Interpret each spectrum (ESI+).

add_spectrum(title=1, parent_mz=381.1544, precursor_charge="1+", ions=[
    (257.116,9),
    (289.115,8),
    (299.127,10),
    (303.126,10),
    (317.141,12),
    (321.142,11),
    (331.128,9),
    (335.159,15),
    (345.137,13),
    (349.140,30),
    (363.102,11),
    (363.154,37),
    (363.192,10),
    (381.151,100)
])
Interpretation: Ion C19H25O8+, likely [M+H]+ of C19H24O8; structure open. Eluted at 3.9 min.

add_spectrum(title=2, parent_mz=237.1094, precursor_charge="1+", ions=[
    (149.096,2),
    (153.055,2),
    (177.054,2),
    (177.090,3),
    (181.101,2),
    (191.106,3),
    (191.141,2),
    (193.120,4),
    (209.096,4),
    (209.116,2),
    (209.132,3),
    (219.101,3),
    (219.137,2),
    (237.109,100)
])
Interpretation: Precursor loses CO2 to 193.120. Best ion formula, uncertain: C11H18NaO4+. Eluted at 4.4 min.

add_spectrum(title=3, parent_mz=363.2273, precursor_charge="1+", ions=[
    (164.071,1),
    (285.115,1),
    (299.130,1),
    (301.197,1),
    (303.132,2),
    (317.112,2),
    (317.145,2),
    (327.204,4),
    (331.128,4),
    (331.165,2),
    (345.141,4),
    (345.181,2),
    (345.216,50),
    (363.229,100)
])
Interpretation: Precursor loses H2O to 345.216. Formula candidates: C20H31N2O4+, score 0.95. If right, neutral C20H30N2O4, [M+H]+. If C20H31N2O4+: fragments: 345.216 C20H29N2O3+, 327.204 C20H27N2O2+. Eluted at 3.8 min.

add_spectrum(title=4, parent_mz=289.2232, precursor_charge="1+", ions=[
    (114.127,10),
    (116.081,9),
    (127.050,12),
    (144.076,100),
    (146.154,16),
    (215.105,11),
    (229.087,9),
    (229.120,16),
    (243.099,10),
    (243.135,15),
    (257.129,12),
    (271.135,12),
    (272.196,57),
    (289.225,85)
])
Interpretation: Precursor loses NH3 to 272.196. Formula candidates: C13H29N4O3+, score 0.91. If right, neutral C13H28N4O3, [M+H]+. If C13H29N4O3+: fragment formulas: 272.196 C13H26N3O3+, 146.154 C8H20NO+, 144.076 C5H10N3O2+, 127.050 C5H7N2O2+. Eluted at 4.4 min.

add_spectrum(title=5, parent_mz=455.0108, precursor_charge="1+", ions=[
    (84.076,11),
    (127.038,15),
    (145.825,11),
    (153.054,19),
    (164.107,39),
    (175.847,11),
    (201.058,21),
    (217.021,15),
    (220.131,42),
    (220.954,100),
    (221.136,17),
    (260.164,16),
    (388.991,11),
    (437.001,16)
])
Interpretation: Fragments with one fitting formula: 153.054 C8H9O3+, 127.038 C6H7O3+. Eluted at 4.6 min.

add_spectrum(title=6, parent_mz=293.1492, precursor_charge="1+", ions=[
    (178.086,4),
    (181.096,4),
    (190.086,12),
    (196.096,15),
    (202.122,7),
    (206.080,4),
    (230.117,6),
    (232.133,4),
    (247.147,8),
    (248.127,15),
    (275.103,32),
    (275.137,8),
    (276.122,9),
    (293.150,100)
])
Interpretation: Precursor loses NH3 to 276.122, H2O to 275.137, CH3NO to 248.127. Best ion formula, uncertain: C15H21N2O4+. The call may need more than this one scan. Eluted at 4.1 min.

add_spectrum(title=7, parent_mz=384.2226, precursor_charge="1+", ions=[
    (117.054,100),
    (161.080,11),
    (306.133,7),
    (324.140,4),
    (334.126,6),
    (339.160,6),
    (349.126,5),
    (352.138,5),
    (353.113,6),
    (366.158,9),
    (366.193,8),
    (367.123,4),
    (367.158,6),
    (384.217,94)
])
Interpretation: Fragments with one fitting formula: 161.080 C7H13O4+, 117.054 C5H9O3+. Eluted at 4.3 min.

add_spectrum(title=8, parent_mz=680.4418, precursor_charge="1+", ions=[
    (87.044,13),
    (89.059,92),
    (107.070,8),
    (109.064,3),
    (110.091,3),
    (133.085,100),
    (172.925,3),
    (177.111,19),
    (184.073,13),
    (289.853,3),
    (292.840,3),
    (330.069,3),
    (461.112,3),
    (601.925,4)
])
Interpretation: Ion C30H66NO15+, likely [M+NH4]+ of C30H62O15; structure open. Eluted at 4.3 min.
Structure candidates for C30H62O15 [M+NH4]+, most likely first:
CCOCCOCCOCCOCCOCCOCCOCCOCCOCCOCCOCCOCCOCCOCCO 43%
OCCOCCOCCOCCOCCOCCOCCCCOCCOCCOCCOCCOCCOCCOCCO 17%
none of these 40%

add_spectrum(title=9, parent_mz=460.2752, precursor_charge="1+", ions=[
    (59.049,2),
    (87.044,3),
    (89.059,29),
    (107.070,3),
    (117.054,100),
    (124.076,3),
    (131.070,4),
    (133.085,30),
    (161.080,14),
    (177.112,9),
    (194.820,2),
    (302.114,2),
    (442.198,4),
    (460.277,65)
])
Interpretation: Fragments with one fitting formula: 133.085 C6H13O3+, 117.054 C5H9O3+, 89.059 C4H9O2+. Commonly read as 133.085 (polyethylene glycol unit), 89.059 (polyethylene glycol unit), though other structures fit. Formula candidates: C19H42NO11+, score 0.51. Eluted at 4.1 min.

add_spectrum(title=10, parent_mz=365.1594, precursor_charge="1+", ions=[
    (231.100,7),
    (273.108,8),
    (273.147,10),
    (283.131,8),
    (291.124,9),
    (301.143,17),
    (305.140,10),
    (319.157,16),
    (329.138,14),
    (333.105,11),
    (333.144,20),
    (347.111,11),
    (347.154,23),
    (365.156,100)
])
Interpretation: Precursor loses 2 H2O to 329.138, CH2O2 + H2O to 301.143. Composition C19H25O7+; not identified further. A better scan would help confirm this. Eluted at 4.4 min.

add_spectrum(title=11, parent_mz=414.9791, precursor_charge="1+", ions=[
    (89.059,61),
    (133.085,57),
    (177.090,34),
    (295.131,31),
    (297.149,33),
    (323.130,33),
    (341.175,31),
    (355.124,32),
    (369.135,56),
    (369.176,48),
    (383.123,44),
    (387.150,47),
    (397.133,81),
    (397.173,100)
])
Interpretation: Fragments with one fitting formula: 133.085 C6H13O3+, 89.059 C4H9O2+. Commonly read as 133.085 (polyethylene glycol unit), 89.059 (polyethylene glycol unit), though other structures fit. Eluted at 3.8 min.

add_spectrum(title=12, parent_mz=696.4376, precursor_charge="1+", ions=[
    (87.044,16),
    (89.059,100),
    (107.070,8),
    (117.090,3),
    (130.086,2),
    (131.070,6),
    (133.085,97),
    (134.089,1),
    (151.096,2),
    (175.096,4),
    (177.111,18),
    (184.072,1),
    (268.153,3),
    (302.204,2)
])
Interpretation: [M+NH4]+ of C30H62O16, probably HO-PEG15-OH, OCCOCCOCCOCCOCCOCCOCCOCCOCCOCCOCCOCCOCCOCCOCCO. Eluted at 4.4 min.
Structure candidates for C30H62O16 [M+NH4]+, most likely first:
HO-PEG15-OH, OCCOCCOCCOCCOCCOCCOCCOCCOCCOCCOCCOCCOCCOCCOCCO 89%
none of these 11%

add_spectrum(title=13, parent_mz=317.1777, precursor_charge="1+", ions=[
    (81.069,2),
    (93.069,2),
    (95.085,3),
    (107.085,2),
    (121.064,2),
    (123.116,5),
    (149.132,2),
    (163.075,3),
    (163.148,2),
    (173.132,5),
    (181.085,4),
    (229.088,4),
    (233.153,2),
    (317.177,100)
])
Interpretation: Best ion formula, uncertain: C16H29O4S+. Another ion of the same compound would help confirm this. Eluted at 3.8 min.

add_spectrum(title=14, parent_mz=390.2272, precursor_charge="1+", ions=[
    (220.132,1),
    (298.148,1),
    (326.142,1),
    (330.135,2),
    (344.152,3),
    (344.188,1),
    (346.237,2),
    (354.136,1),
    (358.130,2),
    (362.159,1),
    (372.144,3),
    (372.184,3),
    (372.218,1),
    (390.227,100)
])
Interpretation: Probably not a sample metabolite as such: calcium adduct ion, CaC16H36N3O5+. Eluted at 4.5 min.

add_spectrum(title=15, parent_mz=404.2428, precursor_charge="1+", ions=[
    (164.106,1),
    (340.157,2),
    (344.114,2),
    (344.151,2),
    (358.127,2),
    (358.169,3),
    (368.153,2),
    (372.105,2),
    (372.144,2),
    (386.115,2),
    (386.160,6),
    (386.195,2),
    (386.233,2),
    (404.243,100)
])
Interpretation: Probably not a sample metabolite as such: calcium adduct ion, CaC17H38N3O5+. Eluted at 4.3 min.

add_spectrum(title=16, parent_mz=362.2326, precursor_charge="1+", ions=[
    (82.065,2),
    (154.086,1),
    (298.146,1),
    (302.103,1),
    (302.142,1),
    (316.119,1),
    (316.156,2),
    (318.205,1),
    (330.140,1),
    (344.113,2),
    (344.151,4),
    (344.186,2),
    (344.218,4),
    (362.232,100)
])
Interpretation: Composition C21H32NO4+; not identified further. A better scan would help confirm this. Eluted at 4.1 min.

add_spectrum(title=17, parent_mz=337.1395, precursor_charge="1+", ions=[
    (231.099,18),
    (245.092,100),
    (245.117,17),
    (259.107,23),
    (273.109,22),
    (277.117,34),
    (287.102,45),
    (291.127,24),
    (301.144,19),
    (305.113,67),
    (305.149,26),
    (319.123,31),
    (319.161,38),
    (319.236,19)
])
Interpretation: Precursor loses CH4O to 305.113, C2H4O2 to 277.117. Fragments: 305.113 C15H17N2O5+, 287.102 C15H15N2O4+. Best ion formula, uncertain: C16H21N2O6+. Eluted at 4.3 min.

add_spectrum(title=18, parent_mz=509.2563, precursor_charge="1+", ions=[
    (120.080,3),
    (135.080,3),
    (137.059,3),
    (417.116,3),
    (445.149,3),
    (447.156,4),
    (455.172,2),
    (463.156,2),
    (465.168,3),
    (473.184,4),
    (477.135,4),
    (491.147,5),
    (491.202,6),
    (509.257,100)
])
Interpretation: Fragments with one fitting formula: 135.080 C9H11O+, 120.080 C8H10N+. Commonly read as 120.080 (phenylalanine immonium), though other structures fit. Eluted at 4.3 min.

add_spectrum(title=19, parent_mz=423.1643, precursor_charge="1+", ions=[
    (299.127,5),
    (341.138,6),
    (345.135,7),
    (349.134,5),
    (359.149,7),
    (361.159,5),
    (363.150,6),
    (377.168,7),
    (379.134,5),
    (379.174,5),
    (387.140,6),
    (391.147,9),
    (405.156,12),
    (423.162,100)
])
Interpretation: Precursor loses CO2 to 379.174. Main product ions: 379.174 C20H27O7+, 341.138 C20H21O5+, 299.127 C18H19O4+. Ion C21H27O9+, likely [M+H]+ of C21H26O9; structure open. Eluted at 4.5 min.

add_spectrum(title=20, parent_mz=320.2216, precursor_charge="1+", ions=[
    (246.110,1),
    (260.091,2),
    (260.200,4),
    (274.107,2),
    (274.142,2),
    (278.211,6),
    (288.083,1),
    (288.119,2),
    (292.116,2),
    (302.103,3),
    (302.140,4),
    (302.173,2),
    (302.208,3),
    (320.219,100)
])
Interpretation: Precursor loses C2H2O to 278.211, C2H4O2 to 260.200. Ion C19H30NO3+, likely [M+H]+ of C19H29NO3; structure open. Eluted at 3.9 min.

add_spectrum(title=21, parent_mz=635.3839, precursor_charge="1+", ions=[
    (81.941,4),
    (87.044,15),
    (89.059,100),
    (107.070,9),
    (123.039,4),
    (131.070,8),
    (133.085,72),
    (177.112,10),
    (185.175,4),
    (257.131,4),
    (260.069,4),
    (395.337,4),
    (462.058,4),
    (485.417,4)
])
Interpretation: [M+H]+ of C28H58O15, probably HO-PEG14-OH, OCCOCCOCCOCCOCCOCCOCCOCCOCCOCCOCCOCCOCCOCCO. Eluted at 4.3 min.
Structure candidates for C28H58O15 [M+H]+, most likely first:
HO-PEG14-OH, OCCOCCOCCOCCOCCOCCOCCOCCOCCOCCOCCOCCOCCOCCO 71%
none of these 29%

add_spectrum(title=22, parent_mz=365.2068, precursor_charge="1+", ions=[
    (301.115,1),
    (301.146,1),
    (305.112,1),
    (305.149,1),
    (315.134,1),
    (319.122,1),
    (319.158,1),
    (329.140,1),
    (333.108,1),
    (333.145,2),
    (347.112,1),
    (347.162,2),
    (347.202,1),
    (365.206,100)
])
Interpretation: Best ion formula, uncertain: C19H29N2O5+. Another ion of the same compound would help confirm this. Eluted at 4.1 min.

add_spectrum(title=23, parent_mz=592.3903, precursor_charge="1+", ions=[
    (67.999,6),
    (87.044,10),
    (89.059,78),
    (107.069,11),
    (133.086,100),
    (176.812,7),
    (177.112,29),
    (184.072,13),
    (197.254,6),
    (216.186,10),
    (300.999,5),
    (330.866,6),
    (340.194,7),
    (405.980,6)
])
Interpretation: Ion C26H58NO13+, likely [M+NH4]+ of C26H54O13; structure open. Likely class: Organooxygen compounds. Eluted at 4.0 min.
Structure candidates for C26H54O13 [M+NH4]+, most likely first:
CCOCCOCCOCCOCCOCCOCCOCCOCCOCCOCCOCCOCCO 16%
OCCOCCOCCOCCOCCOCCCCOCCOCCOCCOCCOCCOCCO 9%
none of these 75%

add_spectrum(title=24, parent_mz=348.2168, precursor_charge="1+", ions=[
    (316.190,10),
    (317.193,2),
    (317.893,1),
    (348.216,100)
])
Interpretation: Precursor loses CH4O to 316.190. Best ion formula, uncertain: C20H30NO4+. Eluted at 4.2 min.

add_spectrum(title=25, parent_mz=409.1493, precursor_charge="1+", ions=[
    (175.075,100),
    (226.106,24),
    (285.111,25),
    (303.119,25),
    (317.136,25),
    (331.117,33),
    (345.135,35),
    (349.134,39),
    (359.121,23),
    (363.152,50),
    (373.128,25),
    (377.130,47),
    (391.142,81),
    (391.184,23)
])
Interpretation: Precursor loses 2 H2O to 373.128. Eluted at 4.0 min.

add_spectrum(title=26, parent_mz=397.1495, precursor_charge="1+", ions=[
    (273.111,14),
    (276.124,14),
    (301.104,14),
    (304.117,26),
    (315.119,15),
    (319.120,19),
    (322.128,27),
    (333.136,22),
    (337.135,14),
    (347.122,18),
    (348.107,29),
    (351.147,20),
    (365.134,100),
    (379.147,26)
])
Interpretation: Best ion formula, uncertain: C19H25O9+. A better scan would help confirm this. Eluted at 4.1 min.

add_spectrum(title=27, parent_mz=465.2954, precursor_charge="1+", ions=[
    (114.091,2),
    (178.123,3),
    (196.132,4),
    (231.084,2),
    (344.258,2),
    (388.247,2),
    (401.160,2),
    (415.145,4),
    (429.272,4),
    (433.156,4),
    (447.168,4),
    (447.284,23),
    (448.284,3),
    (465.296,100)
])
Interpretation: Precursor loses H2O to 447.284, 2 H2O to 429.272. Composition C25H41N2O6+; not identified further. A better scan would help confirm this. Eluted at 4.5 min.

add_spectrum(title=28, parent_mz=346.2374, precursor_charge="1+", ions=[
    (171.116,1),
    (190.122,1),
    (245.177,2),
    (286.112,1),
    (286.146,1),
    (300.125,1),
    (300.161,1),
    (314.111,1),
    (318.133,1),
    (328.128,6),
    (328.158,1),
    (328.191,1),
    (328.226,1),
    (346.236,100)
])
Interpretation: Precursor loses H2O to 328.226. Composition C21H32NO3+; not identified further. Eluted at 4.2 min.

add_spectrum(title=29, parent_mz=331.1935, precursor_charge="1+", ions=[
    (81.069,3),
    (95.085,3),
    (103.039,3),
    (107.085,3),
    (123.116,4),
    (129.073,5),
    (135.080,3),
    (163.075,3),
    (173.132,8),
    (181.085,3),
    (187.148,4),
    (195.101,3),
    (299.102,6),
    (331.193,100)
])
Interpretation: Fragments with one fitting formula: 173.132 C13H17+, 123.116 C9H15+, 95.085 C7H11+. Eluted at 4.2 min.

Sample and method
Source given for the study: environmental samples
Mass spectrometer: LTQ Orbitrap Elite
Study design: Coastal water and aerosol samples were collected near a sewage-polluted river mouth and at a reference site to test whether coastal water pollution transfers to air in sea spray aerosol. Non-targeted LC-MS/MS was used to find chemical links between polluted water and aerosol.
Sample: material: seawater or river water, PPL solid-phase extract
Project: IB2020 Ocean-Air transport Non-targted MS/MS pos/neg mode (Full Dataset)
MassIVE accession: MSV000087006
